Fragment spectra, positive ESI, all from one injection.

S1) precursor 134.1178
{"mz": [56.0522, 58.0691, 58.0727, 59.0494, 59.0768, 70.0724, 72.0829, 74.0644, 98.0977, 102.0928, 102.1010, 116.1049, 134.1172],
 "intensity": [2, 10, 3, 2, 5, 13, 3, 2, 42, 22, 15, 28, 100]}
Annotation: C6H16NO2+; most likely C6H15NO2 as [M+H]+. No structure assigned. RT = 23 s

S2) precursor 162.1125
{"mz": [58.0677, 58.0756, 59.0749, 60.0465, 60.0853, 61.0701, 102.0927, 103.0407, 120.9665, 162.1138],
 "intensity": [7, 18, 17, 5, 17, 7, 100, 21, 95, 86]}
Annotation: Ion formula C7H16NO3+; adduct and structure open. A better scan would help confirm this. RT = 23 s

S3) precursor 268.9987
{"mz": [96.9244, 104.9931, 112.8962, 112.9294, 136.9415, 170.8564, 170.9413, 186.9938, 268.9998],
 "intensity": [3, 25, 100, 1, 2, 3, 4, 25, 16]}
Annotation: Likely salt cluster ion: C6H9O6Na4+. Confidence 0.89. RT = 24 s

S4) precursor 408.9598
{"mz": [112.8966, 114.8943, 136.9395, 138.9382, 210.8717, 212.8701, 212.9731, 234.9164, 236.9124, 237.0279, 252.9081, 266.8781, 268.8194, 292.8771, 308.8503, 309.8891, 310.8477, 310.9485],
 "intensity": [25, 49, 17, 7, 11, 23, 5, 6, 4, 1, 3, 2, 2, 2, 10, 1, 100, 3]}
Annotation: Reads as inorganic or metal-containing ion. Confidence 0.80. RT = 24 s

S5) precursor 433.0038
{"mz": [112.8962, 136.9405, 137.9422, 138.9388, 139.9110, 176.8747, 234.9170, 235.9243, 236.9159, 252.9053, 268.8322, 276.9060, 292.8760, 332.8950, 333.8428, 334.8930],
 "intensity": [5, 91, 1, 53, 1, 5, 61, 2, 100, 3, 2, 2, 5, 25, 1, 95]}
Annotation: Reads as inorganic or metal-containing ion. Confidence 0.80. RT = 24 s

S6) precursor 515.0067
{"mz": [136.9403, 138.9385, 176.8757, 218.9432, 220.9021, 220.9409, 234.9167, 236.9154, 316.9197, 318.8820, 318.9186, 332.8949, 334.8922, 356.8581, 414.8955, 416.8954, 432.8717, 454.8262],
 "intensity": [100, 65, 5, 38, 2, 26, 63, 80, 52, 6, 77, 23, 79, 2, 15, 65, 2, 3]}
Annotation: Reads as inorganic or metal-containing ion. Confidence 0.80. RT = 24 s

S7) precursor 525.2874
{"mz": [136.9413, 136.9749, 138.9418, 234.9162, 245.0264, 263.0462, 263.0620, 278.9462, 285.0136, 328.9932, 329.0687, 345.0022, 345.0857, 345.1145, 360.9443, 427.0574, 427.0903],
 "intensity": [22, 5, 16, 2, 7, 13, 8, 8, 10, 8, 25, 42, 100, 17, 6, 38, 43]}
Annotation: Ion formula C22H46NaO12+; adduct and structure open. Another ion of the same compound would help confirm this. Some main peaks are unassigned, so the spectrum may be mixed. RT = 25 s

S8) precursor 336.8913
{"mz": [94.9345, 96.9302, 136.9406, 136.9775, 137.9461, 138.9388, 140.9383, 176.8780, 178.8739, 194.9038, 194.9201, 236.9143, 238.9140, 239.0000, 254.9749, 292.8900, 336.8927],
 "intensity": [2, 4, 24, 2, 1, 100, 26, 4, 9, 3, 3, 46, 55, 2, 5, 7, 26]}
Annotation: Reads as inorganic or metal-containing ion. Confidence 0.80. RT = 26 s

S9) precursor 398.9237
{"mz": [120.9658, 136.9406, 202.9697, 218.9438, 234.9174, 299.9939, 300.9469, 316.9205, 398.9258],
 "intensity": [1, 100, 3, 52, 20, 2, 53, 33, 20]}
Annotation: Reads as inorganic or metal-containing ion. Confidence 0.80. RT = 26 s

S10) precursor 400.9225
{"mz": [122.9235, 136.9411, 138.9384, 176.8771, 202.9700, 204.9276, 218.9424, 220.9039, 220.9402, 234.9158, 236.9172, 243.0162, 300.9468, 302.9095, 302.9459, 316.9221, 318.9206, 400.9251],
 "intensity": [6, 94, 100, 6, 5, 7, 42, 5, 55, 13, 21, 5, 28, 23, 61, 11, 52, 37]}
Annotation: Reads as inorganic or metal-containing ion. Confidence 0.80. RT = 26 s

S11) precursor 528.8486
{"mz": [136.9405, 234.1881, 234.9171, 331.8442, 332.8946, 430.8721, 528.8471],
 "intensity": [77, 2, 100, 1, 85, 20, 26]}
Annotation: Reads as inorganic or metal-containing ion. Confidence 0.80. RT = 26 s

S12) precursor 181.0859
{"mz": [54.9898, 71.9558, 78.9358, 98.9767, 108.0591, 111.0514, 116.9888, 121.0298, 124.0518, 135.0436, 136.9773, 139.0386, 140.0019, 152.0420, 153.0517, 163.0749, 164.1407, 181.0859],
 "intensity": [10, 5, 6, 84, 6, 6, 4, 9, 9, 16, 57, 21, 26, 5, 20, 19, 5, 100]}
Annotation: Ion formula C10H13O3+; adduct and structure open. Some main peaks are unassigned, so the spectrum may be mixed. RT = 28 s

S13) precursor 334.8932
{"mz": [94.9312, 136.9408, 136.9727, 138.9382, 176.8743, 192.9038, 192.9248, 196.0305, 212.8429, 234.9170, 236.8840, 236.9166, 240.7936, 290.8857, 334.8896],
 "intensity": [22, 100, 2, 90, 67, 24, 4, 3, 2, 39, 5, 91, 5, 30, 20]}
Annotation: Reads as inorganic or metal-containing ion. Confidence 0.80. RT = 28 s

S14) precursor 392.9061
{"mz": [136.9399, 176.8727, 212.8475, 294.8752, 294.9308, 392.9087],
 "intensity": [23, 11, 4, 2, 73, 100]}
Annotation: Reads as inorganic or metal-containing ion. Confidence 0.80. RT = 29 s

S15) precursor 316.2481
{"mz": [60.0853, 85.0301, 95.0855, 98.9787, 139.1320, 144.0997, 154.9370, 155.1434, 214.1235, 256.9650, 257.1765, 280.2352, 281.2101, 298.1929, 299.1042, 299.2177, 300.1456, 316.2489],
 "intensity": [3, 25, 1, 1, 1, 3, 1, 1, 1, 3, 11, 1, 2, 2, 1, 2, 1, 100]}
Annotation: Ion formula C17H34NO4+; adduct and structure open. A better scan would help confirm this. RT = 33 s

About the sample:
Study organism: Homo sapiens/Rattus norvegicus
Study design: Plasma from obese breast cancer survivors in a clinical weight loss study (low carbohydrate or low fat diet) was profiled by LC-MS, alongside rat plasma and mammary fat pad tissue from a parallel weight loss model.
This injection: method: QTOF positive mode
Data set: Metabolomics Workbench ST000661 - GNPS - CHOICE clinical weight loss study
